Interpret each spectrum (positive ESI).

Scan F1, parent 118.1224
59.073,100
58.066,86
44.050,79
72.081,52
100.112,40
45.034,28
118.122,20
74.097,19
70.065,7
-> [M+H]+ of C6H15NO, probably N,N-Diethylethanolamine, CCN(CC)CCO. Class: Organonitrogen compounds. Confidence 0.80.
Possible structures for C6H15NO [M+H]+ (probability): N,N-Diethylethanolamine, CCN(CC)CCO: 0.80 | other: 0.20
Peaks: m/z 44.050 C2H6N+ | m/z 45.034 C2H5O+ | m/z 58.066 C3H8N+ | m/z 70.065 C4H8N+ | m/z 72.081 C4H10N+ | m/z 74.097 C4H12N+ | m/z 100.112 C6H14N+ | m/z 118.122 C6H16NO+ (precursor)

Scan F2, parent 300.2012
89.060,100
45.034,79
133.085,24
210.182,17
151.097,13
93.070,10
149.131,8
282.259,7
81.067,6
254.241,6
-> [M+NH4]+ of C12H26O7, probably Hexaethylene glycol, OCCOCCOCCOCCOCCOCCO. Confidence 0.88.
Possible structures for C12H26O7 [M+NH4]+ (probability): Hexaethylene glycol, OCCOCCOCCOCCOCCOCCO: 0.88 | other: 0.12
Peaks: m/z 45.034 C2H5O+ | m/z 89.060 C4H9O2+ | m/z 93.070 C7H9+ | m/z 133.085 C6H13O3+ | m/z 149.131 C11H17+ | m/z 151.097 C6H15O4+

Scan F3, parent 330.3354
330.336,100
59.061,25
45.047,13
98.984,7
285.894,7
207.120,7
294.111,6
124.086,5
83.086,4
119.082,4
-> By mass alone: 83.086 C6H11+, 59.061 C2H7N2+.

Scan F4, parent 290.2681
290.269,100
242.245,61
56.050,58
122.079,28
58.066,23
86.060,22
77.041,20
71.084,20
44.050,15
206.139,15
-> Ion formula probably C16H36NO3+.

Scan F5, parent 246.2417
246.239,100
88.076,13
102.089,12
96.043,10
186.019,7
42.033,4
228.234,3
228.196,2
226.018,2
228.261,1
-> By mass alone: 88.076 C4H10NO+, 42.033 C2H4N+.

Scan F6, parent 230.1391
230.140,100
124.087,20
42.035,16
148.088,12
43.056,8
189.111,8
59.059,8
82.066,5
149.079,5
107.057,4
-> The ion is C12H16N5+. This scan alone may not settle the call.

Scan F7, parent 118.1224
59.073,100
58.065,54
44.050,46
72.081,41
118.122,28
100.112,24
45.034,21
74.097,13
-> [M+H]+ of C6H15NO, probably N,N-Diethylethanolamine, CCN(CC)CCO. Class: Organonitrogen compounds. Confidence 0.80.
Possible structures for C6H15NO [M+H]+ (probability): N,N-Diethylethanolamine, CCN(CC)CCO: 0.80 | other: 0.20
Peaks: m/z 44.050 C2H6N+ | m/z 45.034 C2H5O+ | m/z 58.065 C3H8N+ | m/z 72.081 C4H10N+ | m/z 74.097 C4H12N+ | m/z 100.112 C6H14N+ | m/z 118.122 C6H16NO+ (precursor)

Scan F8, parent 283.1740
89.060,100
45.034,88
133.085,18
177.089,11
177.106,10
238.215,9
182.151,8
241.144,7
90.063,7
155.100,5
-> [M+H]+ of C12H26O7; best candidate, uncertain: Hexaethylene glycol, OCCOCCOCCOCCOCCOCCO. This ion alone may not settle the call. Confidence 0.52.
Peaks: m/z 45.034 C2H5O+ | m/z 89.060 C4H9O2+ | m/z 133.085 C6H13O3+

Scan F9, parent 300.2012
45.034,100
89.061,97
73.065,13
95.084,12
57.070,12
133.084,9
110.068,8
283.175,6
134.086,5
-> [M+NH4]+ of C12H26O7, probably Hexaethylene glycol, OCCOCCOCCOCCOCCOCCO. Confidence 0.88.
Possible structures for C12H26O7 [M+NH4]+ (probability): Hexaethylene glycol, OCCOCCOCCOCCOCCOCCO: 0.88 | other: 0.12
Peaks: m/z 45.034 C2H5O+ | m/z 57.070 C4H9+ | m/z 73.065 C4H9O+ | m/z 95.084 C7H11+ | m/z 283.175 C12H27O7+

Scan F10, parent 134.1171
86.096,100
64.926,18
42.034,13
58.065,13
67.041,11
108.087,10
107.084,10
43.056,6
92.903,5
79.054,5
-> C6H16NO2+; most likely C6H15NO2 as [M+H]+. No structure assigned. This scan alone may not settle the call. Confidence 0.86.
Peaks: m/z 42.034 C2H4N+ | m/z 58.065 C3H8N+ | m/z 86.096 C5H12N+

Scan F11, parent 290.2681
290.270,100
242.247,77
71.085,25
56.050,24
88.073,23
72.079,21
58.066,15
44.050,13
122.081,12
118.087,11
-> C16H36NO3+; most likely C16H35NO3 as [M+H]+. No structure assigned. Confidence 0.86.
Possible structures (probability): 16-hydroxypalmitic acid, O=C(O)CCCCCCCCCCCCCCCO as [M+NH4]+: 0.13 | hydroxyhexadecanoate, CCCCCCCCCCCCCCC(O)C(=O)O as [M+NH4]+: 0.05 | N,N-bis(2-hydroxyethyl)dodecan-1-amine oxide, CCCCCCCCCCCC[N+]([O-])(CCO)CCO as [M+H]+: 0.04 | other: 0.78
Peaks: m/z 44.050 C2H6N+ | m/z 56.050 C3H6N+ | m/z 58.066 C3H8N+ | m/z 71.085 C5H11+ | m/z 118.087 C5H12NO2+ | m/z 122.081 C4H12NO3+ | m/z 242.247 C15H32NO+ | m/z 290.270 C16H36NO3+ (precursor)

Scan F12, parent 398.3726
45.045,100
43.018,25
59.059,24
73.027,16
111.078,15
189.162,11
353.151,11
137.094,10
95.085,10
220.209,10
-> Ranked ion formulas (unconfirmed): C23H48N3O2+ (score 0.32, explains 61%). By mass alone: 95.085 C7H11+, 43.018 C2H3O+.

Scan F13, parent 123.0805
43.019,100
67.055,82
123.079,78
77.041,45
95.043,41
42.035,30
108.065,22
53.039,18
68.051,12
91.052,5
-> Ion formula probably C8H11O+. The call may need more than this one scan. Confidence 0.74.
Peaks: m/z 43.019 C2H3O+ | m/z 53.039 C4H5+ | m/z 67.055 C5H7+ | m/z 123.079 C8H11O+ (precursor)

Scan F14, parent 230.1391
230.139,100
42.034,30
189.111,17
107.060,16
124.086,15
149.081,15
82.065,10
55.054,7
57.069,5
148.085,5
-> Ion formula probably C12H16N5+. Confidence 0.67.
Peaks: m/z 42.034 C2H4N+ | m/z 55.054 C4H7+ | m/z 57.069 C4H9+ | m/z 82.065 C5H8N+ | m/z 107.060 C6H7N2+ | m/z 149.081 C7H9N4+ | m/z 230.139 C12H16N5+ (precursor)

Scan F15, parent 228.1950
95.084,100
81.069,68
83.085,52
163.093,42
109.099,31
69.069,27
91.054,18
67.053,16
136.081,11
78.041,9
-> Ion formula probably C13H26NO2+. The call may need more than this one scan.

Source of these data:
Source: Homo sapiens
Acquired on: 6545 Q-TOF LC/MS
Title: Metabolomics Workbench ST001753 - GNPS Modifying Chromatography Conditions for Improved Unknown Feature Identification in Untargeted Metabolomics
Tags: GNPS
